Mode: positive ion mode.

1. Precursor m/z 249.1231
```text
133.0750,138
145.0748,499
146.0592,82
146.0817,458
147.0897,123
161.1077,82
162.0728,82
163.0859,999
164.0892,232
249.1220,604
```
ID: C13H17N2O3+; most likely C13H16N2O3 as [M+H]+. No structure assigned. RT = 147 s.
Annotated peaks: 133.0750 C8H9N2+; 145.0748 C9H9N2+; 146.0592 C9H8NO+; 146.0817 C6H12NO3+; 161.1077 C10H13N2+ (loss of C3H4O3); 163.0859 C9H11N2O+ (loss of C4H6O2); 249.1220 C13H17N2O3+ (precursor)

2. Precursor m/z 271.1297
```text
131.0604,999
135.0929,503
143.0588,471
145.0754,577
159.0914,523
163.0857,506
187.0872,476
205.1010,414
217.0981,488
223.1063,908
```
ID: [M+H]+ of C12H18N2O5; a weak lead is OCC(O)C=Cc1cnc(CC(O)C(O)CO)cn1 or something close to it. RT = 148 s.
Annotated peaks: 131.0604 C8H7N2+; 145.0754 C9H9N2+; 159.0914 C10H11N2+; 163.0857 C9H11N2O+; 187.0872 C11H11N2O+ (loss of CH8O4); 217.0981 C12H13N2O2+ (loss of 3 H2O); 223.1063 C11H15N2O3+ (loss of CH4O2)
Ranked candidates for C12H18N2O5 [M+H]+: OCC(O)C=Cc1cnc(CC(O)C(O)CO)cn1, p=21%; not listed, p=79%

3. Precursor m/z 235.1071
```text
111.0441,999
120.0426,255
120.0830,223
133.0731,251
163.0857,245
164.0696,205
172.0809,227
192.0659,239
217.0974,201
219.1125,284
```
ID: Composition C12H15N2O3+; not identified further. A better scan would help confirm this. RT = 149 s

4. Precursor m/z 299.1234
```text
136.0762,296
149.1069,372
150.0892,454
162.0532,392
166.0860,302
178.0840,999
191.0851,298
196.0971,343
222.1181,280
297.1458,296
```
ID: Ion formula probably C13H19N2O6+. RT = 151 s.
Annotated peaks: 136.0762 C8H10NO+; 149.1069 C9H13N2+; 166.0860 C9H12NO2+; 196.0971 C10H14NO3+

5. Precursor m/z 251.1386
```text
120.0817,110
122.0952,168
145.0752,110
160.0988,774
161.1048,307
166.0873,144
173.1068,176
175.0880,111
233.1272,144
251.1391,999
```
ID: C13H19N2O3+; most likely C13H18N2O3 as [M+H]+. No structure assigned. RT = 155 s.
Annotated peaks: 120.0817 C8H10N+; 122.0952 C8H12N+; 145.0752 C9H9N2+; 160.0988 C10H12N2+•; 166.0873 C9H12NO2+ (loss of C4H7NO); 173.1068 C11H13N2+ (loss of C2H6O3); 233.1272 C13H17N2O2+ (loss of H2O); 251.1391 C13H19N2O3+ (precursor)
Ranked candidates for C13H18N2O3 [M+H]+: Cc1cc(C)c(C(=O)O)c(N(CCO)C2CC2)n1, p=7%; O=C(O)C(O)CN1CCN(c2ccccc2)CC1 (in silico), p=3%; not listed, p=90%

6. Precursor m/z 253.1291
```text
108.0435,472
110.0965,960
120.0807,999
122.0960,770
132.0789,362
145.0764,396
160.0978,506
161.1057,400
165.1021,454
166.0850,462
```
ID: C11H17N4O3+; most likely C11H16N4O3 as [M+H]+. No structure assigned. A better scan would help confirm this. RT = 158 s.
Annotated peaks: 108.0435 C6H6NO+; 110.0965 C7H12N+; 120.0807 C8H10N+; 122.0960 C8H12N+; 145.0764 C9H9N2+; 160.0978 C7H14NO3+ (loss of C4H3N3); 165.1021 C9H13N2O+ (loss of C2H4N2O2)

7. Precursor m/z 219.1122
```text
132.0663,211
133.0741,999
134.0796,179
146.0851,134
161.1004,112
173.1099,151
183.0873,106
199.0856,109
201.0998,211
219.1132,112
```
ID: C12H15N2O2+; most likely C12H14N2O2 as [M+H]+. No structure assigned. Some main peaks are unassigned, so the spectrum may be mixed. RT = 159 s

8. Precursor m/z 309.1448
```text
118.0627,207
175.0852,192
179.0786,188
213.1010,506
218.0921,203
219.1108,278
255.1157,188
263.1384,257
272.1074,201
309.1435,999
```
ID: Ion formula probably C15H21N2O5+. RT = 159 s.
Annotated peaks: 213.1010 C13H13N2O+ (loss of C2H8O4); 218.0921 C13H14O3+•; 263.1384 C14H19N2O3+ (loss of CH2O2); 309.1435 C15H21N2O5+ (precursor)

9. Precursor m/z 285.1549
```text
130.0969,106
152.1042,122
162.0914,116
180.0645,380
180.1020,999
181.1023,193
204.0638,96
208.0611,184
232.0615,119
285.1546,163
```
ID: Low-mass fragments fit 130.0969 C5H12N3O+. Formula: undetermined. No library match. RT = 163 s

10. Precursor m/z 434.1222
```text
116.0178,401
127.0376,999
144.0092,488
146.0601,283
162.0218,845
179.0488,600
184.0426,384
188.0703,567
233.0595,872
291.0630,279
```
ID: C16H24N3O9S+; most likely C16H23N3O9S as [M+H]+. No structure assigned. A better scan would help confirm this. RT = 176 s.
Annotated peaks: 127.0376 C4H5N3O2+•; 146.0601 C9H8NO+; 162.0218 C5H8NO3S+; 184.0426 C8H10NO2S+; 188.0703 C11H10NO2+

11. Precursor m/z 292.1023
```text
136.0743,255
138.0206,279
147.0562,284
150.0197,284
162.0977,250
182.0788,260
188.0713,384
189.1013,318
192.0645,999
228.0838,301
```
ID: Composition C11H18NO8+; not identified further. A better scan would help confirm this. RT = 178 s

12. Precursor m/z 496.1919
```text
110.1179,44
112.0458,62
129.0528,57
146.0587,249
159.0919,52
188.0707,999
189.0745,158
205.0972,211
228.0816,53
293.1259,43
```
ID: C22H30N3O10+; most likely C22H29N3O10 as [M+H]+. No structure assigned. RT = 178 s.
Annotated peaks: 159.0919 C10H11N2+; 188.0707 C11H10NO2+; 205.0972 C11H13N2O2+

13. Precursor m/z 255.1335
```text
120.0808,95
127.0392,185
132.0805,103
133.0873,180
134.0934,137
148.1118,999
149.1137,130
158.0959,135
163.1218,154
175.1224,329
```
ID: C12H19N2O4+; most likely C12H18N2O4 as [M+H]+. No structure assigned. RT = 189 s.
Annotated peaks: 120.0808 C8H10N+; 127.0392 C6H7O3+; 132.0805 C9H10N+; 148.1118 C10H14N+; 158.0959 C11H12N+ (loss of CH7NO4); 163.1218 C10H15N2+ (loss of C2H4O4); 175.1224 C11H15N2+ (loss of CH4O4)
Ranked candidates for C12H18N2O4 [M+H]+: pyrraline, NC(CCCCn1c(C=O)ccc1CO)C(=O)O, p=30%; not listed, p=70%

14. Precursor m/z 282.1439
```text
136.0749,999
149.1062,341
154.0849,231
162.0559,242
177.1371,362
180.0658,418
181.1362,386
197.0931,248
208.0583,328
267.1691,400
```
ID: Formula: undetermined. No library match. RT = 207 s

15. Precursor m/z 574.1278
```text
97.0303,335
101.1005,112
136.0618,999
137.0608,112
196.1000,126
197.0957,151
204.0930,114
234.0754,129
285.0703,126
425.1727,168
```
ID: C19H25N7O12P+; most likely C19H24N7O12P as [M+H]+. No structure assigned. A better scan would help confirm this. RT = 207 s.
Annotated peaks: 136.0618 C5H6N5+; 137.0608 C8H9O2+
Ranked candidates for C19H24N7O12P [M+H]+: Nc1ncnc2c1ncn2C1OC(CO)C(OP(=O)(O)OCC2OC(n3ccc(=O)[nH]c3=O)C(O)C2O)C1O, p=11%; Nc1ncnc2c1ncn2C1OC(COP(=O)(O)OCC2OC(n3ccc(=O)[nH]c3=O)C(O)C2O)C(O)C1O, p=9%; Uridylyladenosine, Nc1ncnc2c1ncn2C1OC(COP(=O)(O)OC2C(CO)OC(n3ccc(=O)[nH]c3=O)C2O)C(O)C1O, p=7%; Nc1ncnc2c1ncn2C1OC(COP(=O)(O)OC2C(O)C(CO)OC2n2ccc(O)nc2=O)C(O)C1O, p=4%; Nc1ncnc2c1ncn2C1OC(COCC2OC(n3ccc(=O)[nH]c3=O)C(O)C2O)C(O)C1OP(=O)(O)O, p=4%; not listed, p=65%

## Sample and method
Organism or sample type: Solanum tuberosum
MS platform: maXis Impact
Study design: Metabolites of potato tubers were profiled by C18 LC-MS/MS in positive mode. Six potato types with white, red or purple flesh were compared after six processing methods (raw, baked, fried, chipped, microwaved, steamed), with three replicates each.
Flesh color: White
Treatment: Fries
Method: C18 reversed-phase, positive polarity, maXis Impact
Strain: Atlantic
Material: potato tuber
Data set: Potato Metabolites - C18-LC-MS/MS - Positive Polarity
Keywords: Potato metabolites
